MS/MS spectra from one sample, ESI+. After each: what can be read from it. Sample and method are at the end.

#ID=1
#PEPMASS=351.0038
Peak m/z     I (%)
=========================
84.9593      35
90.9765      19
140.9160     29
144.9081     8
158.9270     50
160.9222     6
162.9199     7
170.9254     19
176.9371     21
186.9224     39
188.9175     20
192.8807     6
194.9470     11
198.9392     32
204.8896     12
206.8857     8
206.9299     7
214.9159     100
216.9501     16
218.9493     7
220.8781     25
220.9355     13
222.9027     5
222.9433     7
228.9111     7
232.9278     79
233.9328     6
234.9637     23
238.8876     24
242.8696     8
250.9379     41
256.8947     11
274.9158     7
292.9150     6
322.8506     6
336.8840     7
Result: Reads as inorganic or metal-containing ion. Estimated probability 0.80. RT = 12 s

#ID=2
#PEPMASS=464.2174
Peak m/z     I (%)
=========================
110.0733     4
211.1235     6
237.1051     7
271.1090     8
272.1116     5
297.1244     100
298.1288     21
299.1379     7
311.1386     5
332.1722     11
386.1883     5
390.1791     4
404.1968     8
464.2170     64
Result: Ion C26H30N3O5+, likely [M+H]+ of C26H29N3O5; structure open. Estimated probability 0.80. RT = 285 s.
Assigned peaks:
211.1235 = C14H15N2+
299.1379 = C17H19N2O3+
332.1722 = C21H22N3O+
390.1791 = C23H24N3O3+ (C3H6O2 lost)
404.1968 = C24H26N3O3+ (C2H4O2 lost)
464.2170 = C26H30N3O5+ precursor

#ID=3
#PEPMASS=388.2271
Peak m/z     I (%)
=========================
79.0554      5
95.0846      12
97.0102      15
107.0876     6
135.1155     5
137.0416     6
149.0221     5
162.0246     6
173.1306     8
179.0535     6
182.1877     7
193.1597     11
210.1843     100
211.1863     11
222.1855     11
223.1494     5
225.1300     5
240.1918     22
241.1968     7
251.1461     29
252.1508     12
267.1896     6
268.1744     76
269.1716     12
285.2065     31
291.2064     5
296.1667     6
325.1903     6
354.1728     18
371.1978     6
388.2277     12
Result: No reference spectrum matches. Candidate ion formulas, none certain: C18H34N3O4S+ 0.21. RT = 292 s

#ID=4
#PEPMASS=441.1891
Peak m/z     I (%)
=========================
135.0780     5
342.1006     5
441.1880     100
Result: Ion formula C23H30NaO7+; adduct and structure open. This ion alone may not settle the call. RT = 323 s

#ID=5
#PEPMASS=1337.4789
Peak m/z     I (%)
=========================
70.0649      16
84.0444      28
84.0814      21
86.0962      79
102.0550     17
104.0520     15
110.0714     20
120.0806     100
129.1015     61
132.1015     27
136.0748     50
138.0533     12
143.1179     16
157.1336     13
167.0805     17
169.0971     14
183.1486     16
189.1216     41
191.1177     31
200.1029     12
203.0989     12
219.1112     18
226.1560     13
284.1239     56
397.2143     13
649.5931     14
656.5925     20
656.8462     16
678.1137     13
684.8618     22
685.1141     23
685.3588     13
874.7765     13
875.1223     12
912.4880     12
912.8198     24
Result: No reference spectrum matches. Formula: undetermined. Fragments with one fitting formula: 120.0806 C8H10N+, 102.0550 C4H8NO2+, 86.0962 C5H12N+, 84.0814 C5H10N+, 84.0444 C4H6NO+, 70.0649 C4H8N+. RT = 325 s

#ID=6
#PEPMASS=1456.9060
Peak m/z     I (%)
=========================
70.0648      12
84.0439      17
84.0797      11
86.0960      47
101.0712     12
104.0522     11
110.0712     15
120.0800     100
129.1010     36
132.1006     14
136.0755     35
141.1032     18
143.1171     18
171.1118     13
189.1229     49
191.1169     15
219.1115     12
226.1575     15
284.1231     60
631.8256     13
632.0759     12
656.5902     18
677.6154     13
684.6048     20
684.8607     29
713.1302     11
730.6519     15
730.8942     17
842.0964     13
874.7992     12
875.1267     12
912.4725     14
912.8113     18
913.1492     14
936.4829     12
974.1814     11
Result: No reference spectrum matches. Formula: undetermined. Fragments with one fitting formula: 101.0712 C4H9N2O+, 86.0960 C5H12N+, 84.0797 C5H10N+, 70.0648 C4H8N+. RT = 335 s

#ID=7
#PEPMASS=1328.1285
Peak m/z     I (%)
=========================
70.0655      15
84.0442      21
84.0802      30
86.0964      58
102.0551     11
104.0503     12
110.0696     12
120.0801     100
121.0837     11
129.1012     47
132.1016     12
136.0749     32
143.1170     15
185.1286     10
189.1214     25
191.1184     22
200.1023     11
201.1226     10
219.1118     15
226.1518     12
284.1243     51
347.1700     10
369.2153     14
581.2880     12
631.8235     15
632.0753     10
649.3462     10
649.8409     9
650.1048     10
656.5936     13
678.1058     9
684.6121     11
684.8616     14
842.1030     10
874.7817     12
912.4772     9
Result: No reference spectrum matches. Formula: undetermined. Fragments with one fitting formula: 102.0551 C4H8NO2+, 86.0964 C5H12N+, 84.0802 C5H10N+, 84.0442 C4H6NO+, 70.0655 C4H8N+. RT = 337 s

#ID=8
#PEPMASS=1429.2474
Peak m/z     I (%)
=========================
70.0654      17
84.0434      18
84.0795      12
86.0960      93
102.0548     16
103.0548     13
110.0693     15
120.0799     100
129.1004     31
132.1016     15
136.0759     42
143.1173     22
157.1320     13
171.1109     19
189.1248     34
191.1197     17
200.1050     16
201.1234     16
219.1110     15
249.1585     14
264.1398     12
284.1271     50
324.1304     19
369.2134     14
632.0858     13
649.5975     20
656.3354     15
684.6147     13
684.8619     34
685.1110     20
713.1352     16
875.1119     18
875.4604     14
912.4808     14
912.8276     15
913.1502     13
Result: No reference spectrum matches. Formula: undetermined. Fragments with one fitting formula: 102.0548 C4H8NO2+, 86.0960 C5H12N+, 84.0795 C5H10N+, 70.0654 C4H8N+. RT = 342 s

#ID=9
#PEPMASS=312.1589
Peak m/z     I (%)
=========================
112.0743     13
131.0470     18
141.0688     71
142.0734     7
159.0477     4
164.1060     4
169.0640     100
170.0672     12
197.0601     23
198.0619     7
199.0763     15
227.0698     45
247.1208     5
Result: [M+H]+ of C19H21NO3, probably Piperettine, O=C(C=CC=CC=Cc1ccc2c(c1)OCO2)N1CCCCC1. Estimated probability 0.71. RT = 400 s.
Assigned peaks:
112.0743 = C6H10NO+ (piece *C(=O)N1CCCCC1)
141.0688 = C11H9+
164.1060 = C10H14NO+ (piece *C=CC=CC(=O)N1CCCCC1)
169.0640 = C12H9O+
197.0601 = C13H9O2+
199.0763 = C13H11O2+ (piece *C=CC=CC=Cc1ccc2c(c1)OCO2)
227.0698 = C14H11O3+ (piece *C(=O)C=CC=CC=Cc1ccc2c(c1)OCO2)
Chance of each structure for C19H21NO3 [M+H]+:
0.71 Piperettine, O=C(C=CC=CC=Cc1ccc2c(c1)OCO2)N1CCCCC1
0.29 none of these

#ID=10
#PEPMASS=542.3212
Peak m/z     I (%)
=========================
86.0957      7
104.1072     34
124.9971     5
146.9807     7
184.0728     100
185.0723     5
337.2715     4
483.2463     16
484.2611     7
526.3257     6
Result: Likely the lipid LPC 20:5 (C28H48NO7P, [M+H]+). Estimated probability 0.81. RT = 411 s.
Assigned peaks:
86.0957 = C5H12N+
104.1072 = C5H14NO+
184.0728 = C5H15NO4P+
337.2715 = C21H37O3+
483.2463 = C25H40O7P+ (C3H9N lost)

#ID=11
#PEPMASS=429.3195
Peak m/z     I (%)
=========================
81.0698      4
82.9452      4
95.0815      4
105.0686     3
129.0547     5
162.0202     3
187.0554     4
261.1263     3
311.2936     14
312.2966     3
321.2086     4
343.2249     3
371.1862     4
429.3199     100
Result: Ion formula probably C24H45O6+. RT = 469 s

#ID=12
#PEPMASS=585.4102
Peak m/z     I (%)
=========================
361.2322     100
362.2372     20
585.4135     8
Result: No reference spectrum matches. Candidate ion formulas, none certain: C31H57N2O8+ 0.12. RT = 545 s

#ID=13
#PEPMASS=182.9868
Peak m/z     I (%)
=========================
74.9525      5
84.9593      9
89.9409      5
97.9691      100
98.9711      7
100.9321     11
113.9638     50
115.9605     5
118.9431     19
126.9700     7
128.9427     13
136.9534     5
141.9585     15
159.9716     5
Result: Reads as inorganic or metal-containing ion. Estimated probability 0.80. RT = 841 s

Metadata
Organism: Homo sapiens
Instrument: maXis
Preparation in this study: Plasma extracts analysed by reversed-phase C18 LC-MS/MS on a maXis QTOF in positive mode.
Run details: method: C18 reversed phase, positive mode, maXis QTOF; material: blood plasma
Project: ONR - Human-Plasma - QTOF
Repository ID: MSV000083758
